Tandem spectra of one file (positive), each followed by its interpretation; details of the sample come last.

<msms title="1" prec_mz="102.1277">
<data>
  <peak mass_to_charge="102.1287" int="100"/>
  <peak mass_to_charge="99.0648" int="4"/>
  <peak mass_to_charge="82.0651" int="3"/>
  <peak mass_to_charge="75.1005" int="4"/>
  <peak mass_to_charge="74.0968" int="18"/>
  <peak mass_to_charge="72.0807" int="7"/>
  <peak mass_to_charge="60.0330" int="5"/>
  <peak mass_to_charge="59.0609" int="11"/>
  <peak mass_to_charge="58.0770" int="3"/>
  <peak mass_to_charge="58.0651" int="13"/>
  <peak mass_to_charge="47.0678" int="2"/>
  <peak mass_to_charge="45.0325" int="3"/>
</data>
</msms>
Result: Ion C6H16N+, likely [M+H]+ of C6H15N; structure open. Class: Organonitrogen compounds. This scan alone may not settle the call. RT = 1722 s.
Structure candidates for C6H15N [M+H]+, most likely first: hexylamine, CCCCCCN, p=0.29 | Triethylamine, CCN(CC)CC, p=0.25 | methanidyl(pentan-2-yl)azanium, [CH2-][NH2+]C(C)CCC, p=0.05 | not listed, p=0.41
Assigned peaks: 58.0651: C3H8N+ | 72.0807: C4H10N+ | 74.0968: C4H12N+ | 102.1287: precursor

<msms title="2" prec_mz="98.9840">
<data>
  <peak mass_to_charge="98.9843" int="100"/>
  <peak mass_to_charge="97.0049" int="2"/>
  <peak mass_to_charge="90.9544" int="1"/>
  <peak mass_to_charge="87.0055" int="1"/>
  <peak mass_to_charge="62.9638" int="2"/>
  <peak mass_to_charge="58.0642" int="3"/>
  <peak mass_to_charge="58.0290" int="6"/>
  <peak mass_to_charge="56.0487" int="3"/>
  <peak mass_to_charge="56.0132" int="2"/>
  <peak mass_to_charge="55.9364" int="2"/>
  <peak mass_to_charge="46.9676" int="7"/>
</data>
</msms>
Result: Ion formula H4O4P+; adduct and structure open. May be an in-source fragment. RT = 1722 s

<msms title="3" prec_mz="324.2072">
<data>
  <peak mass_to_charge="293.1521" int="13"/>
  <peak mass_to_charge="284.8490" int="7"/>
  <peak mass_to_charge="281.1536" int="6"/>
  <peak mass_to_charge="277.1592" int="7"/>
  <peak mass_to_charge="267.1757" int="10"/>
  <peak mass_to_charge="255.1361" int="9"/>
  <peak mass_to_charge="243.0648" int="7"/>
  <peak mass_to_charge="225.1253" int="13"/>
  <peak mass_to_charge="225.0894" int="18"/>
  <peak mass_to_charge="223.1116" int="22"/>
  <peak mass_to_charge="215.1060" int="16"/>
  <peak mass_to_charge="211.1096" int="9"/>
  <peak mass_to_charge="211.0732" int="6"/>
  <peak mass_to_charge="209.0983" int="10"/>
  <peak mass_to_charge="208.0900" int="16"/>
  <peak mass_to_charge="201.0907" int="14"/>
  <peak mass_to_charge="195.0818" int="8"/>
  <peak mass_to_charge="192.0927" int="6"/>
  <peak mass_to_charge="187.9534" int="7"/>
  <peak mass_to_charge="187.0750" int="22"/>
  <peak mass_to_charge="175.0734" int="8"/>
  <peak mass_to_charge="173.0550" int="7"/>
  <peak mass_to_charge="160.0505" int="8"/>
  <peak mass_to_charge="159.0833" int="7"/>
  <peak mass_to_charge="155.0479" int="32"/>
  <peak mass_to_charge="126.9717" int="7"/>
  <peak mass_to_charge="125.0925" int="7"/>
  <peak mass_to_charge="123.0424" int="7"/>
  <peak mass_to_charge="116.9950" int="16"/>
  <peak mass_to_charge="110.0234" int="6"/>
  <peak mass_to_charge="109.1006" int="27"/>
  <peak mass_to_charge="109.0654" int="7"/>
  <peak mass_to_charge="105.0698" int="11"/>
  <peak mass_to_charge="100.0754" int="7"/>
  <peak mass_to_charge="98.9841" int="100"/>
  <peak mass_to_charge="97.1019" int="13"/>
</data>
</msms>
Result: By mass alone: 110.0234 C5H4NO2+, 109.0654 C7H9O+, 105.0698 C8H9+, 100.0754 C5H10NO+. RT = 1715 s

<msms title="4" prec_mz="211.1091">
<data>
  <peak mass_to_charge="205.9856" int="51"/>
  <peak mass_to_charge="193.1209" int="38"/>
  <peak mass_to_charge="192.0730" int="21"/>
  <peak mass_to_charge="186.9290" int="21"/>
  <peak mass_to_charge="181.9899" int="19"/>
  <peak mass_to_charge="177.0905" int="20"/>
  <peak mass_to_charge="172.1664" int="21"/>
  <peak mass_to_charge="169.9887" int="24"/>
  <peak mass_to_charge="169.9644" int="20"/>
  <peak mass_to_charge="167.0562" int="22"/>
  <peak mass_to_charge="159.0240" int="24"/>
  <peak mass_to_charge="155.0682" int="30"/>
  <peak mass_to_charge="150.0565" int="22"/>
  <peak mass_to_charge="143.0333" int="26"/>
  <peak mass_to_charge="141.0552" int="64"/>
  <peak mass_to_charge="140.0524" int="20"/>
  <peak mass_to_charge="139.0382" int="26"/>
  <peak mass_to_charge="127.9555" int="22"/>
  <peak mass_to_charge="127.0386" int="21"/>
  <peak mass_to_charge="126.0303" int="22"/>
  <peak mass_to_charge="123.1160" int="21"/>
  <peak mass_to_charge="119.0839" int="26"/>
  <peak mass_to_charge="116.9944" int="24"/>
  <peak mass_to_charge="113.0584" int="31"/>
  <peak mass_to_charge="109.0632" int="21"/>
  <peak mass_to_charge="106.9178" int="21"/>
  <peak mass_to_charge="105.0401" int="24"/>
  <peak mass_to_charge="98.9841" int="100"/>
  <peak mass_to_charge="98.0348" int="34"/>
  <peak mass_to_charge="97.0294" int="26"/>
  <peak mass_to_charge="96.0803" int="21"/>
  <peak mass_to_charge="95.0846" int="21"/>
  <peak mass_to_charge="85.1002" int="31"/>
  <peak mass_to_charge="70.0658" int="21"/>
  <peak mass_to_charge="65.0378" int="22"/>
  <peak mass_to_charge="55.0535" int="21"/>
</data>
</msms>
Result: By mass alone: 141.0552 C7H9O3+, 127.0386 C6H7O3+, 96.0803 C6H10N+. RT = 1716 s

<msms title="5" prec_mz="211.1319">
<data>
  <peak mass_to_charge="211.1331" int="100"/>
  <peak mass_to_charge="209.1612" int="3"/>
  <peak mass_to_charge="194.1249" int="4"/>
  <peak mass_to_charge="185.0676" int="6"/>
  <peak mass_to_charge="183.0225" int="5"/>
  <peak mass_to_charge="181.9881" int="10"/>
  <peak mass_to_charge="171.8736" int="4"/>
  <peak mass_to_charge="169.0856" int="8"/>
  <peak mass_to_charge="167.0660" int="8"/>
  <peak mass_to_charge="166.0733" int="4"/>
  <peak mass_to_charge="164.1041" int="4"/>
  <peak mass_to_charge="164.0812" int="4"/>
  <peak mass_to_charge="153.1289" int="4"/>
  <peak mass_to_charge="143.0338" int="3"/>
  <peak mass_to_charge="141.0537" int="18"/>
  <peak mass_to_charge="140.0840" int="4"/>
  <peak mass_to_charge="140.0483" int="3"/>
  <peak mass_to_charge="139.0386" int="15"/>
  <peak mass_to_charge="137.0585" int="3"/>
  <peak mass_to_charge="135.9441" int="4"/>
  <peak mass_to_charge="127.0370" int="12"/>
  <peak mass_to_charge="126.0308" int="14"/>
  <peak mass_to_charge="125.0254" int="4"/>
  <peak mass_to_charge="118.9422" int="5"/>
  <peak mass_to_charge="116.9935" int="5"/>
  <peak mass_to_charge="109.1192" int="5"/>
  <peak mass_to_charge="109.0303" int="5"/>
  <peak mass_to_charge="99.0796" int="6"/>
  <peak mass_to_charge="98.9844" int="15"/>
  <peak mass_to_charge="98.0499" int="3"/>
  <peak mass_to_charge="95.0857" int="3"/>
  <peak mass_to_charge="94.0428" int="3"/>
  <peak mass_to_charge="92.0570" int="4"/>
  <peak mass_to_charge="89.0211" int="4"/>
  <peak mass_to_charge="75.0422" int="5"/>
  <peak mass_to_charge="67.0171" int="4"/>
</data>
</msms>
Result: Tentative composition C12H19O3+. RT = 1738 s

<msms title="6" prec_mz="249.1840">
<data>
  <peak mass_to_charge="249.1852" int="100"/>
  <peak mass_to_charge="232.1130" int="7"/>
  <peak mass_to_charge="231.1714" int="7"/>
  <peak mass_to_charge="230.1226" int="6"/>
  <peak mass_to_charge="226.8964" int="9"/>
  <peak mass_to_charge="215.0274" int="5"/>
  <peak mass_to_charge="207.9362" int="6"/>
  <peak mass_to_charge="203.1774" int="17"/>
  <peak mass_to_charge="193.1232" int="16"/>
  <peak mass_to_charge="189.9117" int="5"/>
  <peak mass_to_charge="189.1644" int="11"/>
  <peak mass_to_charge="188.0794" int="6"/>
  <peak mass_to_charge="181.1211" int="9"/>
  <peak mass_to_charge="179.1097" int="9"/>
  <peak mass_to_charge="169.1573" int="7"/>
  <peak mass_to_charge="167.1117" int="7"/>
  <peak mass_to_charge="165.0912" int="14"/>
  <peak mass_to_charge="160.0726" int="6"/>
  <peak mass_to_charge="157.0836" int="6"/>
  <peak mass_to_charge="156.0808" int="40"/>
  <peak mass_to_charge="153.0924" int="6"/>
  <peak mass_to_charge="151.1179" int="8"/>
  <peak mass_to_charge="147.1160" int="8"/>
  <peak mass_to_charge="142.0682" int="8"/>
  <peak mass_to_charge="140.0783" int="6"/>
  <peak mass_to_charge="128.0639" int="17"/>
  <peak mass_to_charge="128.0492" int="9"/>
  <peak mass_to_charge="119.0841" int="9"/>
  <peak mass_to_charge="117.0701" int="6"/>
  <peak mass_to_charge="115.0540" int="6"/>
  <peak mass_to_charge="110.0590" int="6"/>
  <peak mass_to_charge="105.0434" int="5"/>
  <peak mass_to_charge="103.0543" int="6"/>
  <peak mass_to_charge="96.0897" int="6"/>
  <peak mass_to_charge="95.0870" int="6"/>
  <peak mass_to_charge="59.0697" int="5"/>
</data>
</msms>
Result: Tentative composition C16H25O2+. RT = 1726 s

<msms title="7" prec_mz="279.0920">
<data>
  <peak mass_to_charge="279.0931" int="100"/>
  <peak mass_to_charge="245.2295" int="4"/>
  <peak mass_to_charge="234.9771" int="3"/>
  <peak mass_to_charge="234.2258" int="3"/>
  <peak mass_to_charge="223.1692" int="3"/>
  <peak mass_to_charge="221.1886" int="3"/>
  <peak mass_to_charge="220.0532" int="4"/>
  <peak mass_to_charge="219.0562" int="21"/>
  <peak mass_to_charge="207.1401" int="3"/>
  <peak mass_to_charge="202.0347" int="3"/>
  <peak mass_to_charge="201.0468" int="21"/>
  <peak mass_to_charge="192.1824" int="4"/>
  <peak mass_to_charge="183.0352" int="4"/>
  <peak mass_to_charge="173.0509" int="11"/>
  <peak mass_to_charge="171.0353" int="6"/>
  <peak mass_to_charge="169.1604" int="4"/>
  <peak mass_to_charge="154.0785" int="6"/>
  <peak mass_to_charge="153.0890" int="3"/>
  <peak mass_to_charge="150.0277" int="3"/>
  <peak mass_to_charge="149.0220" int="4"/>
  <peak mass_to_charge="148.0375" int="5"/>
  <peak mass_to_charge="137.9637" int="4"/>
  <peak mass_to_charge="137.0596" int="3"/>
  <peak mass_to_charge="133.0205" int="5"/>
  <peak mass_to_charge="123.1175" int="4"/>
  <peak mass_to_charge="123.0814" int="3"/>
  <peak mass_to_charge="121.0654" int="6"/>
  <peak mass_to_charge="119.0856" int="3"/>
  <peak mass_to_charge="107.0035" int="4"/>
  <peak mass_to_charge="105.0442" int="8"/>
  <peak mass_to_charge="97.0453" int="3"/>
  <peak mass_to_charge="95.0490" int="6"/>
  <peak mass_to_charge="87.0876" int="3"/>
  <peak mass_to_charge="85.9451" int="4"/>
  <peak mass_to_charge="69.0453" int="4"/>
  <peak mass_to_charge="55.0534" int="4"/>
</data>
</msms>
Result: Tentative composition C18H16OP+. RT = 1704 s

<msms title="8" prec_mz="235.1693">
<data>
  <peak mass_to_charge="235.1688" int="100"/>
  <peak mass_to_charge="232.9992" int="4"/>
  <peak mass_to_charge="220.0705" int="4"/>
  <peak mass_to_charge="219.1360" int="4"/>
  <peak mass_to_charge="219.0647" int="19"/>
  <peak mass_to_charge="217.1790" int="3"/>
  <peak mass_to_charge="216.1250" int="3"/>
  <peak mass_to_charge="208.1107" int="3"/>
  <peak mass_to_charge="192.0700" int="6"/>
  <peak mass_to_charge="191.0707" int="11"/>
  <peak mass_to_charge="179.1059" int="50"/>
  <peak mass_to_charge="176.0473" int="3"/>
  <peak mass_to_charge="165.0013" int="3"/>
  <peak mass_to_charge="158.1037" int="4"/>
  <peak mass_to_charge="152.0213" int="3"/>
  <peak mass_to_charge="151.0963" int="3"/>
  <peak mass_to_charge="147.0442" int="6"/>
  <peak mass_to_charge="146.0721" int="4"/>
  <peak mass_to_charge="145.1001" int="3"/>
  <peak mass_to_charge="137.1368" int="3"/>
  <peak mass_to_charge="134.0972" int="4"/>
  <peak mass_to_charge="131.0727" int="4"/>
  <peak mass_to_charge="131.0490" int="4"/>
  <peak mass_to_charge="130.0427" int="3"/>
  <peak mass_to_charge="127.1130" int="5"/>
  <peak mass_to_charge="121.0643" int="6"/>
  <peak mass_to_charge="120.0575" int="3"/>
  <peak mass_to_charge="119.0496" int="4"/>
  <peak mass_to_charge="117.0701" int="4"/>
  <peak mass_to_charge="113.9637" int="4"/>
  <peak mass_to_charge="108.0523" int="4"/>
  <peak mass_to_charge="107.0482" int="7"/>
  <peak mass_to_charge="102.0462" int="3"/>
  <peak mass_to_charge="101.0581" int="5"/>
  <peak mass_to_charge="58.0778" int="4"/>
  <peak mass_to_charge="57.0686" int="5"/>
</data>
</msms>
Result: Tentative composition C15H23O2+. This scan alone may not settle the call. RT = 1724 s.
Structure candidates for C15H22O2 [M+H]+, most likely first: 3,5-Ditert-butyl-4-hydroxybenzaldehyde, CC(C)(C)c1cc(C=O)cc(C(C)(C)C)c1O, p=0.17 | 3,5-Di-tert-butylsalicylaldehyde, CC(C)(C)c1cc(C=O)c(O)c(C(C)(C)C)c1, p=0.05 | Valerenic acid, CC(=CC1CCC(C)C2CCC(C)=C12)C(=O)O, p=0.03 | not listed, p=0.75
Assigned peaks: 107.0482: C7H7O+ | 117.0701: C9H9+ | 119.0496: C8H7O+ | 121.0643: C8H9O+ | 179.1059: C11H15O2+ | 235.1688: precursor

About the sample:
Organism: Stereospermum acuminatissimum
Study design: Dereplication of iridoid-type compounds in an extract of Stereospermum acuminatissimum using GNPS molecular networking.
Study: extraction of irridoids from stereospermum genus.
Keywords: iridoids
MassIVE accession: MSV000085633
